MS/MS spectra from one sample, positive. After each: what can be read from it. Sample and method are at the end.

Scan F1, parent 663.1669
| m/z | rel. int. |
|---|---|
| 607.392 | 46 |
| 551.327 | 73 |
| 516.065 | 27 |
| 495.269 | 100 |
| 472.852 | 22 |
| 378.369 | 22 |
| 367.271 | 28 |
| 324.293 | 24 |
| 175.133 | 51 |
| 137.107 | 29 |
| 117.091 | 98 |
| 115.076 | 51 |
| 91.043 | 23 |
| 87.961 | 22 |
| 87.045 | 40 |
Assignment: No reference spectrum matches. No confident formula. Low-mass fragments fit 137.107 C8H13N2+, 117.091 C6H13O2+, 115.076 C6H11O2+, 87.045 C4H7O2+. Retention time: 4.8 min. Collision energy 25.

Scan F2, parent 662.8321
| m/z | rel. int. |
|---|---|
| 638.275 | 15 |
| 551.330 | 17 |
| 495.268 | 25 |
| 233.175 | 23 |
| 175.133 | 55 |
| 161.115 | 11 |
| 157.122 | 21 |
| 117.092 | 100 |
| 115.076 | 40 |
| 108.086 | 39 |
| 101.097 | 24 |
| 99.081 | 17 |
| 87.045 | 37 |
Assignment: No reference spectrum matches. No confident formula. Low-mass fragments fit 117.092 C6H13O2+, 115.076 C6H11O2+, 101.097 C6H13O+, 99.081 C6H11O+, 87.045 C4H7O2+. The spectrum may be mixed. Retention time: 4.8 min. Collision energy 25.

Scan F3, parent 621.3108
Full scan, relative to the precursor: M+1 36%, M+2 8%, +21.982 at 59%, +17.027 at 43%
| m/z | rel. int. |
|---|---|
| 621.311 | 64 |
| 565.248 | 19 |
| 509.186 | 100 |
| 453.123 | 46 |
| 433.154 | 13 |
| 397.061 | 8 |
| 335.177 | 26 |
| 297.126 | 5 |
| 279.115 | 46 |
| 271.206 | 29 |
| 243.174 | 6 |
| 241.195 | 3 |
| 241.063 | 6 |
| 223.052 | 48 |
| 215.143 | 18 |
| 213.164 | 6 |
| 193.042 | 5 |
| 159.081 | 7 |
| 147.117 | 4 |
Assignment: Ion C33H51O7P2+, likely [M+H]+ of C33H50O7P2; structure open. Retention time: 4.8 min. Collision energy 25.

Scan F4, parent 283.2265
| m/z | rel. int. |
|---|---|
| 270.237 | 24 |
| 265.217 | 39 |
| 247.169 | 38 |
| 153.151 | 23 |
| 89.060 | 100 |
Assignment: Tentative composition C17H31O3+. The spectrum may be mixed. Retention time: 4.8 min. Collision energy 25.

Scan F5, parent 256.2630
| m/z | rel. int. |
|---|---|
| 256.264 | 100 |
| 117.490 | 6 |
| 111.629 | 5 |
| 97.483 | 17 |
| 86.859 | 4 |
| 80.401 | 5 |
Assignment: Tentative composition C16H34NO+. A better scan would help confirm this. Retention time: 4.8 min. Collision energy 25.

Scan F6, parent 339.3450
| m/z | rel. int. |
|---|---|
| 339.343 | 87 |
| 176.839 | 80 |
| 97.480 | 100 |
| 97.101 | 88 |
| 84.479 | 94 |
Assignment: Composition C22H44NO+; not identified further. What was isolated is the M+1 isotope of that ion. Retention time: 4.8 min. Collision energy 25.

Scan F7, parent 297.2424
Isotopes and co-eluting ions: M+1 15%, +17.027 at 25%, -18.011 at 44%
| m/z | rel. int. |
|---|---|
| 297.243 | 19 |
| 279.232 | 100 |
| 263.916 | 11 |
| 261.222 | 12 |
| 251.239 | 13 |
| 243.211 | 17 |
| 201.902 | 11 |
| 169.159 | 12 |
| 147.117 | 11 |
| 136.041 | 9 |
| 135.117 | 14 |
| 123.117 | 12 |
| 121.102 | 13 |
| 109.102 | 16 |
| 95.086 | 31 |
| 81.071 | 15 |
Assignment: Composition C18H33O3+; not identified further. (p = 1.00). Retention time: 4.8 min. Collision energy 25.
Peak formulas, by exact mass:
297.243 C18H33O3+ (precursor)
261.222 C18H29O+ (2 H2O lost)
251.239 C17H31O+ (CH2O2 lost)
169.159 C11H21O+
147.117 C11H15+
135.117 C10H15+
123.117 C9H15+
121.102 C9H13+
109.102 C8H13+
95.086 C7H11+
81.071 C6H9+

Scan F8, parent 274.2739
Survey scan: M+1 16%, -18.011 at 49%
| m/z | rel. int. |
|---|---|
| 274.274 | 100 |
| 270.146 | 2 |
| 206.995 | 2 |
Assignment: Tentative composition C16H36NO2+. A better scan would help confirm this. Retention time: 4.8 min. Collision energy 25.

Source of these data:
Organism: Homo sapiens
Instrument: Thermo Q Exactive Orbitrap
Run details: a blank or control run
Sample: material: renal cancer cells; strain: RCC4; method: positive ion mode; medium: DMEM with 10% fetal bovine serum; extract: methanol-chloroform lipid extraction; genotype: control shRNA (shNC)
Data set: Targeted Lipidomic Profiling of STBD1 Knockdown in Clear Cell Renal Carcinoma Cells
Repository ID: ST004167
